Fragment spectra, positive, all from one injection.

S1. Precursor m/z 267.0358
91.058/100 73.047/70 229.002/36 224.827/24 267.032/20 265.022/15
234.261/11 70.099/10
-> Likely metal adduct ion. A better scan would help confirm this. Estimated probability 0.86. tR 992 s.

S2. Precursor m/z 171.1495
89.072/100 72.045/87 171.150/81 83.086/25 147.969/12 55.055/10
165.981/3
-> Likely formula C9H18N2O ([M+H]+, ion C9H19N2O+). Estimated probability 0.89. tR 1003 s.
Candidates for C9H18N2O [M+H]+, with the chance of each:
28% 3-Cyclohexyl-1,1-dimethylurea, CN(C)C(=O)NC1CCCCC1
72% something else
Peaks:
171.150 C9H19N2O+ precursor
89.072 C3H9N2O+ (loss of C6H10)
83.086 C6H11+ (loss of C3H8N2O)
72.045 C3H6NO+ (loss of C6H13N)
55.055 C4H7+ (loss of C5H12N2O)

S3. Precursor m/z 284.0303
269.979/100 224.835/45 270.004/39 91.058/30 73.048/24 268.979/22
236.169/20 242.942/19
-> Likely inorganic or metal-containing ion. A better scan would help confirm this. Estimated probability 0.78. tR 985 s.

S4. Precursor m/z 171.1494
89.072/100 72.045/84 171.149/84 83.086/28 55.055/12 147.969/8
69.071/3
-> Likely formula C9H18N2O ([M+H]+, ion C9H19N2O+). Estimated probability 0.90. tR 992 s.
Candidates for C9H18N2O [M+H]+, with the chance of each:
28% 3-Cyclohexyl-1,1-dimethylurea, CN(C)C(=O)NC1CCCCC1
72% something else
Peaks:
171.149 C9H19N2O+ precursor
89.072 C3H9N2O+ (loss of C6H10)
83.086 C6H11+ (loss of C3H8N2O)
72.045 C3H6NO+ (loss of C6H13N)
55.055 C4H7+ (loss of C5H12N2O)

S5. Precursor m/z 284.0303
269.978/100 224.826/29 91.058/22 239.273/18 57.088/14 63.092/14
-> Likely inorganic or metal-containing ion. A better scan would help confirm this. Estimated probability 0.78. tR 991 s.

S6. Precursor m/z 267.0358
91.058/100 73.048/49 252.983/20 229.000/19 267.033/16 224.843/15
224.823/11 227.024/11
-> Likely metal adduct ion. A better scan would help confirm this. Estimated probability 0.86. tR 998 s.

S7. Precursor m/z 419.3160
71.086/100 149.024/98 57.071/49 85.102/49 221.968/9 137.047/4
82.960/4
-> Small ions: 149.024 C8H5O3+, 85.102 C6H13+, 71.086 C5H11+. Commonly read as 149.024 (phthalate), though other structures fit. Formula: undetermined. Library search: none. tR 986 s.

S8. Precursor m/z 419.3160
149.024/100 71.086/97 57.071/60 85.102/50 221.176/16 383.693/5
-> Small ions: 149.024 C8H5O3+, 85.102 C6H13+, 71.086 C5H11+. Commonly read as 149.024 (phthalate), though other structures fit. Formula: undetermined. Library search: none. tR 997 s.

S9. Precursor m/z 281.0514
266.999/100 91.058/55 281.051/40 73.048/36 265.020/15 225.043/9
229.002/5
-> Likely siloxane background ion. Estimated probability 0.95. tR 988 s.

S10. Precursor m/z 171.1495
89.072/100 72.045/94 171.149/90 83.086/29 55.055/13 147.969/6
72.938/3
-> Likely formula C9H18N2O ([M+H]+, ion C9H19N2O+). Estimated probability 0.90. tR 982 s.
Candidates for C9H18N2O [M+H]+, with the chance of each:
28% 3-Cyclohexyl-1,1-dimethylurea, CN(C)C(=O)NC1CCCCC1
72% something else
Peaks:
171.149 C9H19N2O+ precursor
89.072 C3H9N2O+ (loss of C6H10)
83.086 C6H11+ (loss of C3H8N2O)
72.045 C3H6NO+ (loss of C6H13N)
55.055 C4H7+ (loss of C5H12N2O)

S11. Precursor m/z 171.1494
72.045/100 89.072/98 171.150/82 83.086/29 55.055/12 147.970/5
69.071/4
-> Likely formula C9H18N2O ([M+H]+, ion C9H19N2O+). Estimated probability 0.90. tR 987 s.
Candidates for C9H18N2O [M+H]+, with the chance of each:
28% 3-Cyclohexyl-1,1-dimethylurea, CN(C)C(=O)NC1CCCCC1
72% something else
Peaks:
171.150 C9H19N2O+ precursor
89.072 C3H9N2O+ (loss of C6H10)
83.086 C6H11+ (loss of C3H8N2O)
72.045 C3H6NO+ (loss of C6H13N)
69.071 C5H9+ (loss of C4H10N2O)
55.055 C4H7+ (loss of C5H12N2O)

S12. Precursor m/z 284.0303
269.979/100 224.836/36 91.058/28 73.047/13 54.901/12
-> Likely inorganic or metal-containing ion. Estimated probability 0.65. tR 996 s.

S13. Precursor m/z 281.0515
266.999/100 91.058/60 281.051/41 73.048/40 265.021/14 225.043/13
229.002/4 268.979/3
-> Likely siloxane background ion. Estimated probability 0.95. tR 999 s.

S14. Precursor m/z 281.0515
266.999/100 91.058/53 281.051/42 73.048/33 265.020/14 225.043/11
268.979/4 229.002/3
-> Likely siloxane background ion. Estimated probability 0.95. tR 983 s.

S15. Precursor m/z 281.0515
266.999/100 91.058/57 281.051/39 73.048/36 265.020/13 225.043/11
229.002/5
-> Likely siloxane background ion. Estimated probability 0.95. tR 994 s.

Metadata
MS platform: Q Exactive HF
Preparation in this study: Cell pellets from exponentially growing cultures extracted with 20% or 80% MeOH; CutA protein flow-injected with extract; Q Exactive HF.
Study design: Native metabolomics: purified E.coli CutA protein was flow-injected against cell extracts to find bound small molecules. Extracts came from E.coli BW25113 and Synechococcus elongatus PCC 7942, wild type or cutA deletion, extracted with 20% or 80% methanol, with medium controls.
Run details: extract: 20% methanol; run type: medium control; medium: BG11; treatment: CutA protein flow injection
Project: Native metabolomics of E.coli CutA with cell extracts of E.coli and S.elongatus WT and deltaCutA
Keywords: CutA, native metabolomics
Accession: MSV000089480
